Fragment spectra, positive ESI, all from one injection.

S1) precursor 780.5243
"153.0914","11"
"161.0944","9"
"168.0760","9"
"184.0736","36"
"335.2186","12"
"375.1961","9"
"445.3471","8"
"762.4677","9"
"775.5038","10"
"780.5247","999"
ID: Fragments with one fitting formula: 168.0760 C7H10N3O2+, 153.0914 C9H13O2+. No confident formula. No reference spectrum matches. Observed at 334 s.

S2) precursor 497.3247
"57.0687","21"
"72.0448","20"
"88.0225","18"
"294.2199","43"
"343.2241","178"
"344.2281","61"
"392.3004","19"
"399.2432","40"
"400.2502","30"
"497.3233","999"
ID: Fragments with one fitting formula: 72.0448 C3H6NO+. No confident formula. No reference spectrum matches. Observed at 505 s.

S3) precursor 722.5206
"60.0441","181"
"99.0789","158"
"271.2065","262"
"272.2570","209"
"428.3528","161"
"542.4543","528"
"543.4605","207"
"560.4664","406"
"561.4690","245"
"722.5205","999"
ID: Mass differences fit C6H10O5 to 560.4664, C6H12O6 to 542.4543. Peaks explained: 561.4690 C32H65O7+, 560.4664 C35H62NO4+, 542.4543 C35H60NO3+, 272.2570 C16H34NO2+, 271.2065 C19H27O+, 60.0441 C2H6NO+. Tentative composition C41H72NO9+. Estimated probability 0.84. Observed at 351 s.

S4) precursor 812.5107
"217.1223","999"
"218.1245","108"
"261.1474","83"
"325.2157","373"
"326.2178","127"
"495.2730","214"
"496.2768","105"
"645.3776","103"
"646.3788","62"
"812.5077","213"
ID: Fragment formulas: 325.2157 C22H29O2+, 217.1223 C14H17O2+. Tentatively CC(C)(C)c1cc(C(C)(CC(=O)OCCOC(=O)CC(C)(c2ccc(O)c(C(C)(C)C)c2)c2ccc(O)c(C(C)(C)C)c2)c2ccc(O)c(C(C)(C)C)c2)ccc1O (C50H66O8, [M+NH4]+). Estimated probability 0.67. Observed at 419 s.
Candidates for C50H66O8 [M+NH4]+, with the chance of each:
CC(C)(C)c1cc(C(C)(CC(=O)OCCOC(=O)CC(C)(c2ccc(O)c(C(C)(C)C)c2)c2ccc(O)c(C(C)(C)C)c2)c2ccc(O)c(C(C)(C)C)c2)ccc1O, p=0.67
none of these, p=0.33

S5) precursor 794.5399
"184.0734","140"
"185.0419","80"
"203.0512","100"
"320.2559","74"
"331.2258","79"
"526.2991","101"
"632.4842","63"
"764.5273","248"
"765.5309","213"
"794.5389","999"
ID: Mass differences fit CH2O to 764.5273, C6H10O5 to 632.4842. No confident formula. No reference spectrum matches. Observed at 340 s.

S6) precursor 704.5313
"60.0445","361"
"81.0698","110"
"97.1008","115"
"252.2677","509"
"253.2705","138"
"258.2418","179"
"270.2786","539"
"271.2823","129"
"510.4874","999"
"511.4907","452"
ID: [M+H]+ of C38H73NO10; a weak lead is Alpha-Galactouronosylceramide II, CCCCCCCCCCCCCCCC(O)C(COC1OC(C(=O)O)C(O)C(O)C1O)NC(=O)C(O)CCCCCCCCCCCC or something close to it. Likely class: Sphingolipids. Estimated probability 0.52. Observed at 499 s.
Candidates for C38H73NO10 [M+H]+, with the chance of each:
Alpha-Galactouronosylceramide II, CCCCCCCCCCCCCCCC(O)C(COC1OC(C(=O)O)C(O)C(O)C1O)NC(=O)C(O)CCCCCCCCCCCC, p=0.31
none of these, p=0.69

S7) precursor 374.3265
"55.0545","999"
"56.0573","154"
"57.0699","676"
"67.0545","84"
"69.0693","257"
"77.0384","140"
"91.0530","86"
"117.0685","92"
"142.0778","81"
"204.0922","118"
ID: Peaks explained: 91.0530 C7H7+, 77.0384 C6H5+, 69.0693 C5H9+, 67.0545 C5H7+, 57.0699 C4H9+, 55.0545 C4H7+. Tentative composition C21H44NO4+. Estimated probability 0.85. Observed at 299 s.

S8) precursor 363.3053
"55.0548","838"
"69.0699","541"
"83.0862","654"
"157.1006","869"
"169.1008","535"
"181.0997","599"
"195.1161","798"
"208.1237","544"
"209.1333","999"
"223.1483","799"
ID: Fragments with one fitting formula: 169.1008 C13H13+, 157.1006 C12H13+, 83.0862 C6H11+, 69.0699 C5H9+, 55.0548 C4H7+. No confident formula. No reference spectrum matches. Observed at 366 s.

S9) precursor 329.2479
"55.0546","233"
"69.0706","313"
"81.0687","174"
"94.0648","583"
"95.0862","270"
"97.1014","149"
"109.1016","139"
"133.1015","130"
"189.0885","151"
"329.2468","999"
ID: Assigned ions: 95.0862 C7H11+, 81.0687 C6H9+, 69.0706 C5H9+, 55.0546 C4H7+. Tentative composition C22H33O2+. Estimated probability 0.87. Observed at 504 s.

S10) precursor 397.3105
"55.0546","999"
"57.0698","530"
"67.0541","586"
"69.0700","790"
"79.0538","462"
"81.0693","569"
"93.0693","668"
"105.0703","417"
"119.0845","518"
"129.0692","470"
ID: Fragments with one fitting formula: 129.0692 C10H9+, 119.0845 C9H11+, 93.0693 C7H9+, 81.0693 C6H9+, 69.0700 C5H9+, 67.0541 C5H7+, 57.0698 C4H9+, 55.0546 C4H7+. No confident formula. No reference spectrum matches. Observed at 302 s.

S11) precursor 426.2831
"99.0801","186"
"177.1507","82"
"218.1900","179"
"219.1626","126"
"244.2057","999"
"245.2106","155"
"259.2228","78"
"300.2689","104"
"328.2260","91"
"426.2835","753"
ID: Formula candidates: C23H40NO6+ 0.15. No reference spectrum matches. Observed at 509 s.

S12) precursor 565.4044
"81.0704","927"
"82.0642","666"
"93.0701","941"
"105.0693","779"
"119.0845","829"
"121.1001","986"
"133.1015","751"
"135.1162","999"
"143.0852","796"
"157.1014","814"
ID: Main product ions: 135.1162 C10H15+, 121.1001 C9H13+. Tentative composition C40H53O2+. Estimated probability 0.87. Observed at 325 s.
Candidates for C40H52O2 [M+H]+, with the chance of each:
Canthaxanthin (Euglenanone), CC(C=CC=C(C)C=CC1=C(C)C(=O)CCC1(C)C)=CC=CC=C(C)C=CC=C(C)C=CC1=C(C)C(=O)CCC1(C)C, p=0.10
none of these, p=0.90

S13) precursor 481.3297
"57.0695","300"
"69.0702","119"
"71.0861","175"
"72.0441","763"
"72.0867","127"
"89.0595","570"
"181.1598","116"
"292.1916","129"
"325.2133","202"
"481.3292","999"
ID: Fragments with one fitting formula: 89.0595 C4H9O2+, 72.0441 C3H6NO+, 71.0861 C5H11+, 69.0702 C5H9+, 57.0695 C4H9+. Often a marker: 89.0595 (polyethylene glycol unit); isomers are possible. No confident formula. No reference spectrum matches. Observed at 320 s.

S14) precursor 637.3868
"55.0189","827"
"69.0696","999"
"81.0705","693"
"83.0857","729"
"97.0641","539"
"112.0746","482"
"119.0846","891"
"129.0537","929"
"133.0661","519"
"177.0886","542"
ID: Fragments with one fitting formula: 119.0846 C9H11+, 83.0857 C6H11+, 81.0705 C6H9+, 69.0696 C5H9+. No confident formula. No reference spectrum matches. Observed at 362 s.

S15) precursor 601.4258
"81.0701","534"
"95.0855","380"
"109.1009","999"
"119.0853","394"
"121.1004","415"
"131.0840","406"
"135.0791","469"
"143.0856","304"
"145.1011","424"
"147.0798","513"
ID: Fragment formulas: 147.0798 C10H11O+, 145.1011 C11H13+, 135.0791 C9H11O+, 121.1004 C9H13+, 109.1009 C8H13+, 81.0701 C6H9+. Tentative composition C40H57O4+. Estimated probability 0.63. Observed at 419 s.

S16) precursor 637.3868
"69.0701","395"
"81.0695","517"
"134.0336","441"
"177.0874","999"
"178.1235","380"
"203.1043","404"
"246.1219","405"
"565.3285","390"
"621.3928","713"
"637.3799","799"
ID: Fragments with one fitting formula: 81.0695 C6H9+, 69.0701 C5H9+. No confident formula. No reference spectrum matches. Observed at 324 s.

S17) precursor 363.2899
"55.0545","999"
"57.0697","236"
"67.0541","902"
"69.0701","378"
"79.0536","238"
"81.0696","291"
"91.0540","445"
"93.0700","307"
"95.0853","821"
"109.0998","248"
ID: Peaks explained: 95.0853 C7H11+, 67.0541 C5H7+, 55.0545 C4H7+. Tentative composition C23H39O3+. Estimated probability 0.83. Observed at 500 s.

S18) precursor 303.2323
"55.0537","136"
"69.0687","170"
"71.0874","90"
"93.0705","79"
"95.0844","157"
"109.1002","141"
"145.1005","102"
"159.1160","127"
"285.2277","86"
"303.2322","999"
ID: Composition C20H31O2+; not identified further. Observed at 497 s.

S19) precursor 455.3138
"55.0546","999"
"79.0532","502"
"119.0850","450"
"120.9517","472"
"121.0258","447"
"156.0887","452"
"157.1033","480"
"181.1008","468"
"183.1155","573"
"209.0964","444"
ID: Fragments with one fitting formula: 119.0850 C9H11+, 79.0532 C6H7+, 55.0546 C4H7+. No confident formula. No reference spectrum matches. Observed at 300 s.

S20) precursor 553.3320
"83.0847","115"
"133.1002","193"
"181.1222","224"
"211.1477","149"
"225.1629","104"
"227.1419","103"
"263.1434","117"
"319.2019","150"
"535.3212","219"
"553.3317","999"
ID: Mass differences fit H2O to 535.3212. Fragments with one fitting formula: 133.1002 C10H13+, 83.0847 C6H11+. Formula candidates: C29H49N2O6S+ 0.11. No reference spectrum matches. Observed at 411 s.

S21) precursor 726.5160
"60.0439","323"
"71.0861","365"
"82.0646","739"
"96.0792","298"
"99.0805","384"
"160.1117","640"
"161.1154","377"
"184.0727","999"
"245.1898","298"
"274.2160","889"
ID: Fragments with one fitting formula: 160.1117 C11H14N+, 99.0805 C6H11O+, 82.0646 C5H8N+, 71.0861 C5H11+, 60.0439 C2H6NO+. No confident formula. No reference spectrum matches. Observed at 328 s.

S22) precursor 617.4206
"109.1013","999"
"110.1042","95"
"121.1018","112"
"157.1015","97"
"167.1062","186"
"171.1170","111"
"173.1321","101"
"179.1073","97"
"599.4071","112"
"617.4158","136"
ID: Mass differences fit H2O to 599.4071. Assigned ions: 167.1062 C10H15O2+, 109.1013 C8H13+. Likely formula C40H56O5 ([M+H]+, ion C40H57O5+). Likely class: Prenol lipids. Estimated probability 0.78. Observed at 310 s.
Candidates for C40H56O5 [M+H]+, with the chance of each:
Fucoxanthinol, CC(C=C=C1C(C)(C)CC(O)CC1(C)O)=CC=CC(C)=CC=CC=C(C)C=CC=C(C)C(=O)CC12OC1(C)CC(O)CC2(C)C, p=0.38
none of these, p=0.62

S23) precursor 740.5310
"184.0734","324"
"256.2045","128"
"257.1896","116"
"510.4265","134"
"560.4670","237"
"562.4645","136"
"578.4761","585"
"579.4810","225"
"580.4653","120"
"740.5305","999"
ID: Mass differences fit C6H10O5 to 578.4761, C6H12O6 to 560.4670. No confident formula. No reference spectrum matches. Observed at 328 s.

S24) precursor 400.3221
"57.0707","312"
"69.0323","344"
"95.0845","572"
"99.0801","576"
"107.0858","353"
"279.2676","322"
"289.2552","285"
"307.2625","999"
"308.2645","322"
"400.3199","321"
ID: Tentative composition C26H42NO2+. Estimated probability 0.73. Observed at 481 s.

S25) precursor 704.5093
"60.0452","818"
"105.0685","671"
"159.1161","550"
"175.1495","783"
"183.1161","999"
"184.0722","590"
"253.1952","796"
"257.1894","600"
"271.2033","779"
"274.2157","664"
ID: Fragments with one fitting formula: 159.1161 C12H15+. No confident formula. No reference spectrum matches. Observed at 330 s.

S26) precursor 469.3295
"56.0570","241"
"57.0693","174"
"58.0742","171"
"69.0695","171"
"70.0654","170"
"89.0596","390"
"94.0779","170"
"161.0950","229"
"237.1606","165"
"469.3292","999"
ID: Fragments with one fitting formula: 89.0596 C4H9O2+, 70.0654 C4H8N+, 69.0695 C5H9+, 57.0693 C4H9+. Often a marker: 89.0596 (polyethylene glycol unit), 70.0654 (proline immonium); isomers are possible. No confident formula. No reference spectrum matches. Observed at 298 s.

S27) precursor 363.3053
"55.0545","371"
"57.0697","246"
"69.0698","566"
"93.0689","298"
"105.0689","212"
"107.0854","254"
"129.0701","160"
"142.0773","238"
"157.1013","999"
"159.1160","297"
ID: Tentative composition C27H39+. This scan alone may not settle the call. Estimated probability 0.85. Observed at 302 s.

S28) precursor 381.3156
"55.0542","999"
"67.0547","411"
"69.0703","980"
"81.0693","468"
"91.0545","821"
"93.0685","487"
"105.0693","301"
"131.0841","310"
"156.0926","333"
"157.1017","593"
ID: Main product ions: 157.1017 C12H13+, 91.0545 C7H7+, 69.0703 C5H9+, 55.0542 C4H7+. Tentative composition C27H41O+. Estimated probability 0.84. Observed at 305 s.
Candidates, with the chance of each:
CC(C)CCCC(C)C1CCC2C3C=CC4=CC(=O)C=CC4(C)C3CCC12C as [M+H]+, p=0.14
CC(C)C(=O)CCC(C)C1CCC2C3C(O)C=C4CC(O)CCC4(C)C3CCC12C as [M+H-2H2O]+, p=0.04
none of these, p=0.82

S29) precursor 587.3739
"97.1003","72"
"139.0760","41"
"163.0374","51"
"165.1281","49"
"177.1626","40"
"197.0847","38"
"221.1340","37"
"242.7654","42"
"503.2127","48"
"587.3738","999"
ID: Fragments with one fitting formula: 97.1003 C7H13+. No confident formula. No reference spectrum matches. Observed at 503 s.

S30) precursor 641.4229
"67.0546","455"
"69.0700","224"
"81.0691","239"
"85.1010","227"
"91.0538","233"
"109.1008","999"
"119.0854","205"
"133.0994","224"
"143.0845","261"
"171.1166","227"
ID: Tentative composition C42H57O5+. This scan alone may not settle the call. Estimated probability 0.63. Observed at 409 s.

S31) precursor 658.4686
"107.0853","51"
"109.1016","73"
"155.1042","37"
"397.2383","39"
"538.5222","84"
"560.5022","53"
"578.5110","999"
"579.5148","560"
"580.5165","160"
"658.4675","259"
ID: Mass differences fit SO3 to 578.5110. Fragments with one fitting formula: 109.1016 C8H13+, 107.0853 C8H11+. No confident formula. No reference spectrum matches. Observed at 490 s.

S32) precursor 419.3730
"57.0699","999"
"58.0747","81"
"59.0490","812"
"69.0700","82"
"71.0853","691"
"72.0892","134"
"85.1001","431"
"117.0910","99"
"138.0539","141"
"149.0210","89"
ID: Fragments: 117.0910 C6H13O2+, 85.1001 C6H13+, 71.0853 C5H11+, 69.0700 C5H9+, 59.0490 C3H7O+, 57.0699 C4H9+. [M+H]+ of C24H50O5; a weak lead is CCCCCCCCCCCCOCC(C)OCC(C)OCC(C)OCC(C)O or something close to it. Likely class: Organooxygen compounds. Estimated probability 0.52. Observed at 480 s.
Candidates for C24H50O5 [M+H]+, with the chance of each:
CCCCCCCCCCCCOCC(C)OCC(C)OCC(C)OCC(C)O, p=0.52
2-[2-[2-(2-dodecoxypropoxy)propoxy]propoxy]propan-1-ol, CCCCCCCCCCCCOC(C)COC(C)COC(C)COC(C)CO, p=0.20
none of these, p=0.28

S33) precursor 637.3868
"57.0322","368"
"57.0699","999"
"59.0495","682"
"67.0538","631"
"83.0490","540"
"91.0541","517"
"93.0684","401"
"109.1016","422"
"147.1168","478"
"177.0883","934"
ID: Fragments with one fitting formula: 147.1168 C11H15+, 109.1016 C8H13+, 91.0541 C7H7+, 83.0490 C5H7O+, 67.0538 C5H7+, 59.0495 C3H7O+, 57.0699 C4H9+. Often a marker: 91.0541 (benzyl or tropylium); isomers are possible. No confident formula. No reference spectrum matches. Observed at 433 s.

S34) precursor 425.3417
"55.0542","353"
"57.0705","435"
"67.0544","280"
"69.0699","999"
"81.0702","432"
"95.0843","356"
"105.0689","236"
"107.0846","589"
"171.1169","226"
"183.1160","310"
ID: Fragments: 107.0846 C8H11+, 69.0699 C5H9+, 57.0705 C4H9+. Tentative composition C29H45O2+. Estimated probability 0.89. Observed at 339 s.

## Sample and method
Sample origin: Tunicata
Mass spectrometer: 6545 Q-TOF LC/MS
Study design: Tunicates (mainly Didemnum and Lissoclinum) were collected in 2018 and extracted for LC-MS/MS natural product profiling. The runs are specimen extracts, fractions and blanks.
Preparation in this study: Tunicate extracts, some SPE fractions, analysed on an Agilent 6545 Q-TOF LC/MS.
Method: Agilent 6545 Q-TOF LC/MS
Material: tunicate
Study: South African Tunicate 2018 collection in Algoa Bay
